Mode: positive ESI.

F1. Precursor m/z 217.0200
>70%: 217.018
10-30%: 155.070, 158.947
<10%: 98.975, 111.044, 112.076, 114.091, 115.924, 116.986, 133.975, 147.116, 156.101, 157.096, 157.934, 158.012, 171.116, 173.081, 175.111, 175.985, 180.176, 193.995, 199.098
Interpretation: No formula scored well. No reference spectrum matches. Retention time: 90.0 min.

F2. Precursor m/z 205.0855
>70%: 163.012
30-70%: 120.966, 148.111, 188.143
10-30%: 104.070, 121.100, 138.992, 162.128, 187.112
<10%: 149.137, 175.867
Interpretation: No formula scored well. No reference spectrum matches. Retention time: 89.3 min.

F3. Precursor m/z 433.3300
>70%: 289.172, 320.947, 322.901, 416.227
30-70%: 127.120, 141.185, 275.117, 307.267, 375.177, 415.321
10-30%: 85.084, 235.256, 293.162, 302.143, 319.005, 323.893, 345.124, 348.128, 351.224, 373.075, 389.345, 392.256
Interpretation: Tentative composition C27H45O4+. Much of the strong signal is not assigned to this ion. Retention time: 89.6 min.

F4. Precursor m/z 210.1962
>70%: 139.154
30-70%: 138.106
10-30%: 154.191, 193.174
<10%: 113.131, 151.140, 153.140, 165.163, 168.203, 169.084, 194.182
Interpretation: The ion is C12H24N3+. This scan alone may not settle the call. Much of the strong signal is not assigned to this ion. Retention time: 86.3 min.

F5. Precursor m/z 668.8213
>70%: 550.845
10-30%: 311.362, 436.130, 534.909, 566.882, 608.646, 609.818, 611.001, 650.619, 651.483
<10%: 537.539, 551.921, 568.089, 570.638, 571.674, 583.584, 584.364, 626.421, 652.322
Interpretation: Likely inorganic or metal-containing ion. This scan alone may not settle the call. Retention time: 86.9 min.

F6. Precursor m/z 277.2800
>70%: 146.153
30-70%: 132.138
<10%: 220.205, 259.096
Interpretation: No formula scored well. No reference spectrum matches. Retention time: 85.8 min.

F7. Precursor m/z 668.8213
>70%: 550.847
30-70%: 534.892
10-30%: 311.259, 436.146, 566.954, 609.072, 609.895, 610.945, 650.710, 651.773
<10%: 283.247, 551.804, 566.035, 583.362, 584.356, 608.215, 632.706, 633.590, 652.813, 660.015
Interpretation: Likely inorganic or metal-containing ion. This scan alone may not settle the call. Retention time: 85.8 min.

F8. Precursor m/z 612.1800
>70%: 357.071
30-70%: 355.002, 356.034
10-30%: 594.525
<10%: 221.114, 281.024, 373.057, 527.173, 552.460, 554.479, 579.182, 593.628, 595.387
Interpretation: Likely siloxane background ion. This scan alone may not settle the call. Retention time: 87.8 min.

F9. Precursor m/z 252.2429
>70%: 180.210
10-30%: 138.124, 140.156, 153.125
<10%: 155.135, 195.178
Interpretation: The ion is C15H30N3+. This scan alone may not settle the call. Much of the strong signal is not assigned to this ion. Retention time: 89.3 min.

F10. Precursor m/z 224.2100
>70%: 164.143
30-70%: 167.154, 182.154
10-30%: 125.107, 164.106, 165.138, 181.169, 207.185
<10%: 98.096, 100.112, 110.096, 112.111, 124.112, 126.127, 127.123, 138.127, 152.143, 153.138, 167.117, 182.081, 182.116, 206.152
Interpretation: Low-mass fragments fit 167.154 C10H19N2+, 165.138 C10H17N2+, 164.143 C11H18N+, 153.138 C9H17N2+, 138.127 C9H16N+, 125.107 C7H13N2+, 110.096 C7H12N+, 100.112 C6H14N+. No formula scored well. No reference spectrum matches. Retention time: 88.1 min.

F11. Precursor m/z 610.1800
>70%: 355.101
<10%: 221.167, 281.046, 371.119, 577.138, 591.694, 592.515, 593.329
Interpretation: Likely siloxane background ion. This scan alone may not settle the call. Retention time: 88.8 min.

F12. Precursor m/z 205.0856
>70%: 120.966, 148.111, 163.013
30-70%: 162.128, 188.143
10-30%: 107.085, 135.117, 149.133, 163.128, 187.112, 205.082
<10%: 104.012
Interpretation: Low-mass fragments fit 107.085 C8H11+. No formula scored well. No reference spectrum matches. Retention time: 87.1 min.

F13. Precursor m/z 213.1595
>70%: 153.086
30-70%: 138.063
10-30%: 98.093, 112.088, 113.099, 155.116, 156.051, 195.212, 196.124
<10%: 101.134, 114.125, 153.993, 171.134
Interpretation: The ion is C11H21N2O2+. This scan alone may not settle the call. Much of the strong signal is not assigned to this ion. Retention time: 88.7 min.

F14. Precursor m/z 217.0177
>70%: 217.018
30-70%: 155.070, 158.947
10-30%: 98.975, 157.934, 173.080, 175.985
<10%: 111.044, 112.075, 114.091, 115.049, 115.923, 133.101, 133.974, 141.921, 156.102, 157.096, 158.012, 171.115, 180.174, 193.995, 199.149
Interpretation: No formula scored well. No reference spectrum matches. Retention time: 85.6 min.

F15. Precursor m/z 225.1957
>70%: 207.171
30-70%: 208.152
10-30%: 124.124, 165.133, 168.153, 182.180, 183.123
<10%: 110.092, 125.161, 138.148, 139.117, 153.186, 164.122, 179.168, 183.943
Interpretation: The ion is C13H25N2O+. This scan alone may not settle the call. Much of the strong signal is not assigned to this ion. Retention time: 88.1 min.

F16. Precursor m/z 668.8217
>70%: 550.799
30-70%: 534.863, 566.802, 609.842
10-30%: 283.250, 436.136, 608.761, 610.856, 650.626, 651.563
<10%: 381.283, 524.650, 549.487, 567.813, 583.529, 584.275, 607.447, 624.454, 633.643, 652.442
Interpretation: Likely inorganic or metal-containing ion. This scan alone may not settle the call. Retention time: 89.0 min.

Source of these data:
Organism: Homo sapiens
MS platform: LTQ Orbitrap Velos
Sample metadata: time: 36 h; material: primary human airway epithelial cells; extract: MPLEx chloroform/methanol, organic phase; method: lipidomics, positive mode, LTQ Orbitrap Velos, HSS T3 column; treatment: mock infection
Study: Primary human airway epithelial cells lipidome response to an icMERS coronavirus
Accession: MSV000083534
